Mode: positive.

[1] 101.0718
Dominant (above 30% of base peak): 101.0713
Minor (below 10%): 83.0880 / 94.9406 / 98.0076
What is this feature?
Best ion formula, uncertain: C4H9N2O+. This scan alone may not settle the call. RT 504 s.

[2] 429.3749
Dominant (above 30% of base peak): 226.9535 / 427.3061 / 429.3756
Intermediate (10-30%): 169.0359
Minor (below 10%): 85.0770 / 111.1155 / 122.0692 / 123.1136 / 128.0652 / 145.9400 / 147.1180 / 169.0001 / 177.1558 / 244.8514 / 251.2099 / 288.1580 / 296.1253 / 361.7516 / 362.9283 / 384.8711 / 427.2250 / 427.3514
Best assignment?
Best ion formula, uncertain: C29H49O2+. This scan alone may not settle the call. RT 505 s.

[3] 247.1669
Dominant (above 30% of base peak): 124.0878 [C6H10N3+ (loss of C6H9N3)]
Intermediate (10-30%): 125.0855 / 135.9687 / 247.1693 [C12H19N6+ (precursor)]
Minor (below 10%): 80.9497 / 134.9557 / 139.0809 / 148.0891 / 150.0723 / 162.0908 / 164.9699 / 175.0926 / 187.0018 / 190.0999 / 190.1258 / 203.1394 / 204.0333 / 206.1418 [C10H16N5+ (loss of C2H3N)] / 208.9597 / 217.9078 / 230.1566 / 245.1107
What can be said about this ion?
Best ion formula, uncertain: C12H19N6+. This scan alone may not settle the call. RT 503 s.

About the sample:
Source: Homo sapiens
MS platform: impact
Run details: material: feces; clinical group: healthy; method: C18 reverse phase, ESI positive, Maxis Impact HD; extract: ethanol-water (9:1); time: day 12
Study: Malawi Legume Study
Keywords: Stool, metabolomics
